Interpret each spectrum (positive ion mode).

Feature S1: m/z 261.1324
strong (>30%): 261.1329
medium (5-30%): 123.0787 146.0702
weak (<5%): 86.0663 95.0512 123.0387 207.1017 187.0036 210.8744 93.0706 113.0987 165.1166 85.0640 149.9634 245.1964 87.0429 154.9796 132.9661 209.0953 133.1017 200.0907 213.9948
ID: Precursor loses 3 H2O to 207.1017. Small ions: 133.1017 C10H13+, 93.0706 C7H9+. Retention 9.3 min.

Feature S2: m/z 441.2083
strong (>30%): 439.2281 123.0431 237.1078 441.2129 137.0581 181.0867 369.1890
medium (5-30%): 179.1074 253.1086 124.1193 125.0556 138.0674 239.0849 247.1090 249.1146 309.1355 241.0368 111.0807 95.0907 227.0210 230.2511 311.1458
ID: No confident match or formula. Retention 9.3 min.

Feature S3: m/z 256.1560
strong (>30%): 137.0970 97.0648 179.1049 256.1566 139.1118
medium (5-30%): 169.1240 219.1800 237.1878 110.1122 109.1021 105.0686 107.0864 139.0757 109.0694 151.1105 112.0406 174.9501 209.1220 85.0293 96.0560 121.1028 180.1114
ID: Ion formula probably C13H22NO4+. This scan alone may not settle the call. Retention 9.3 min.

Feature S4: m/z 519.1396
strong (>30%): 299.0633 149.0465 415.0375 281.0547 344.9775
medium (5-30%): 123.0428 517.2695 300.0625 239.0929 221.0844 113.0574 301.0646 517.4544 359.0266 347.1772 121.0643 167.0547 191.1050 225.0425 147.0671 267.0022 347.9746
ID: Not annotated. Retention 9.4 min.

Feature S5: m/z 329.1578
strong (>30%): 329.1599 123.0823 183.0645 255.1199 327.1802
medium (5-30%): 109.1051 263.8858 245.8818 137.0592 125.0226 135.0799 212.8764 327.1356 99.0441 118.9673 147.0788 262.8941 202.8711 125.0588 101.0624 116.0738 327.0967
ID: Ion formula probably C14H26NaO7+. This ion alone may not settle the call. Some main peaks are unassigned, so the spectrum may be mixed. Retention 9.5 min.

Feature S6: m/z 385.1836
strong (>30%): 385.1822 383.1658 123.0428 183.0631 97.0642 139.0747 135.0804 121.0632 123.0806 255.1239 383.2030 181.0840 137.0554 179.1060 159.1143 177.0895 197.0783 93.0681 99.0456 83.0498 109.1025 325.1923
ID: Reads as siloxane background ion. This scan alone may not settle the call. (p = 0.93). Retention 9.5 min.

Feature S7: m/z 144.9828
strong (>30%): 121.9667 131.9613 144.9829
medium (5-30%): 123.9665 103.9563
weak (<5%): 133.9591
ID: Reads as inorganic or metal-containing ion. (p = 0.80). Retention 9.5 min.

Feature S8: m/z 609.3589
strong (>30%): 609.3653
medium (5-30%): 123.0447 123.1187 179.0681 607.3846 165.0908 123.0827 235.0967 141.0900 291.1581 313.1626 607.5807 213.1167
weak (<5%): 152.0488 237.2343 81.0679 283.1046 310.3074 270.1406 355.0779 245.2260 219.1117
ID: Ion formula probably C31H54NaO10+. This scan alone may not settle the call. Retention 9.5 min.

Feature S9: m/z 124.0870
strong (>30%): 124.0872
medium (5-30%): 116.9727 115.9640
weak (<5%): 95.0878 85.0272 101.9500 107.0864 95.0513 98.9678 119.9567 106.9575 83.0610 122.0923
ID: Ion formula probably C6H10N3+. Retention 9.6 min.

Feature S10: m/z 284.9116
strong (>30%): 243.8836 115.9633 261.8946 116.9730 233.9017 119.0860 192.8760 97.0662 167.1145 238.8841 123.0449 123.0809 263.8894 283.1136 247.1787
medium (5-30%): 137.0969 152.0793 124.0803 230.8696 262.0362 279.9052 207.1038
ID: Not annotated. Retention 9.6 min.

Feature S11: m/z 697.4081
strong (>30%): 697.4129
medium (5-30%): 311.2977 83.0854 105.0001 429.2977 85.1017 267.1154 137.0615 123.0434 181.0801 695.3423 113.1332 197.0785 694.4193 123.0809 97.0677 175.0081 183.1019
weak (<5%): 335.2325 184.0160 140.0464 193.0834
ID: Small ions: 113.1332 C8H17+, 85.1017 C6H13+, 83.0854 C6H11+. Retention 9.7 min.

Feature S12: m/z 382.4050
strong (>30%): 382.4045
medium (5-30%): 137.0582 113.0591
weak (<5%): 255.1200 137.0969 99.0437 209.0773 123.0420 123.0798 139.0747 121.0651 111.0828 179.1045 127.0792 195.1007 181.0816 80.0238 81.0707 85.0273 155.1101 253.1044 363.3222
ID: Small ions: 137.0969 C9H13O+, 81.0707 C6H9+, 80.0238 C3H2N3+. Retention 9.8 min.

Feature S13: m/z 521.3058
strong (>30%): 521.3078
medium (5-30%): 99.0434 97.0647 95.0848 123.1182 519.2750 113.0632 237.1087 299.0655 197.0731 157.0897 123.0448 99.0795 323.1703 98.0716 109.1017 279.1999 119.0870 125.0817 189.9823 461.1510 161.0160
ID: Small ions: 125.0817 C5H9N4+, 123.0448 C7H7O2+, 109.1017 C8H13+. Retention 9.8 min.

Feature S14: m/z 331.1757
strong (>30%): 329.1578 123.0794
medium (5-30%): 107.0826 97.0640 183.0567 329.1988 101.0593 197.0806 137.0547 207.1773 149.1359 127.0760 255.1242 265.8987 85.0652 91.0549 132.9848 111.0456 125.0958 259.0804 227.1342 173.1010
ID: Ion formula probably C16H27O7+. This ion alone may not settle the call. Retention 9.8 min.

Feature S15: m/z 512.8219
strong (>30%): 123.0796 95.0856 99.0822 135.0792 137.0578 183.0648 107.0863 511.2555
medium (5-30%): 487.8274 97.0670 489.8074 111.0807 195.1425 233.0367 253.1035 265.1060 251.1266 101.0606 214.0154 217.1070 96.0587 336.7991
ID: Small ions: 107.0863 C8H11+, 101.0606 C5H9O2+, 95.0856 C7H11+. Retention 9.8 min.

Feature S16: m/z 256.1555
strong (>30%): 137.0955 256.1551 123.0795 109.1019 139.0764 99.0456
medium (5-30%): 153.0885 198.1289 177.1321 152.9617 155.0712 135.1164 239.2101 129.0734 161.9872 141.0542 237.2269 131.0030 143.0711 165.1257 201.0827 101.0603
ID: Ion formula probably C13H22NO4+. Retention 9.9 min.

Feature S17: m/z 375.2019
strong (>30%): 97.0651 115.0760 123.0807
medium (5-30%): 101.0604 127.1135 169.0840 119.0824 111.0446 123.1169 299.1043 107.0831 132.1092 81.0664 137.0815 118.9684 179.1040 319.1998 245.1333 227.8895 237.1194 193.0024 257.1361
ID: Ion formula probably C18H31O8+. Some main peaks are unassigned, so the spectrum may be mixed. Retention 9.9 min.

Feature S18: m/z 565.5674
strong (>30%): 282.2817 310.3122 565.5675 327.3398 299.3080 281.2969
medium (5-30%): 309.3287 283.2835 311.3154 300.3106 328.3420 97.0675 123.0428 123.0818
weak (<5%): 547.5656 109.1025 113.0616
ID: C36H73N2O2+; most likely C36H72N2O2 as [M+H]+. No structure assigned. This scan alone may not settle the call. (p = 0.75). Retention 9.9 min.
Structure candidates for C36H72N2O2 [M+H]+, most likely first: N-[2-(hexadecanoylamino)ethyl]octadecanamide, CCCCCCCCCCCCCCCCCC(=O)NCCNC(=O)CCCCCCCCCCCCCCC 21%; N-[4-(hexadecanoylamino)butyl]hexadecanamide, CCCCCCCCCCCCCCCC(=O)NCCCCNC(=O)CCCCCCCCCCCCCCC 13%; something else 66%

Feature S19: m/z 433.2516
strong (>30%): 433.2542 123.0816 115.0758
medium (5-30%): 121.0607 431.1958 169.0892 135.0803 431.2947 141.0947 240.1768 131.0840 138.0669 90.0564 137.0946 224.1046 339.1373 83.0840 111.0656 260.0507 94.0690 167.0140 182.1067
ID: Small ions: 123.0816 C8H11O+, 115.0758 C6H11O2+. Retention 9.9 min.

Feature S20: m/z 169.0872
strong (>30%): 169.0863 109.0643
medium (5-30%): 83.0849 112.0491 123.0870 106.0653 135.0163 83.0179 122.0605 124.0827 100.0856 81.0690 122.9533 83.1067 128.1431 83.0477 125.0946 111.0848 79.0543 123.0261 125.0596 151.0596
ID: Composition C9H13O3+; not identified further. This scan alone may not settle the call. Retention 9.9 min.

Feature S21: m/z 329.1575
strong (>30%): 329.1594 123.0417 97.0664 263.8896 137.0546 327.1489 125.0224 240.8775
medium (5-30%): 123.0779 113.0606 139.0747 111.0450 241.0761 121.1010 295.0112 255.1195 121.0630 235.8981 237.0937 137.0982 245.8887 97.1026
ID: Ion formula probably C14H26NaO7+. This ion alone may not settle the call. Retention 9.9 min.

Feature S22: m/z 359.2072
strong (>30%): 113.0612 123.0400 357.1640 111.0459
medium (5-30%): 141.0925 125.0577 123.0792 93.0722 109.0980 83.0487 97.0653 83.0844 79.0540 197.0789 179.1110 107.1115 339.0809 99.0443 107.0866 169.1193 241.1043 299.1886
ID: Ion formula probably C18H31O7+. Some main peaks are unassigned, so the spectrum may be mixed. Retention 10.0 min.

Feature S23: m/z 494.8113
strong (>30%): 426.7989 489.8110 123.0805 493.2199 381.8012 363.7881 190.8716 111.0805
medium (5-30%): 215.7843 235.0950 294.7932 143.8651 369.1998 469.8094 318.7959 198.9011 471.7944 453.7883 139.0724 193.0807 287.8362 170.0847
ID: Reads as inorganic or metal-containing ion. (p = 0.65). Retention 10.0 min.

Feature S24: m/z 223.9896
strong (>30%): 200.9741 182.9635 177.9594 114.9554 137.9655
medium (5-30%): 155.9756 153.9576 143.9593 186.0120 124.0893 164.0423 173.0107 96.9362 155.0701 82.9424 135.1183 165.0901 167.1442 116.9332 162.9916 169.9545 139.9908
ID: Reads as inorganic or metal-containing ion. (p = 0.65). Retention 10.0 min.

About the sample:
Acquired on: maXis
Sample: run type: blank; method: maXis
Data set: UCSF E lenta cultures of 30 isolates
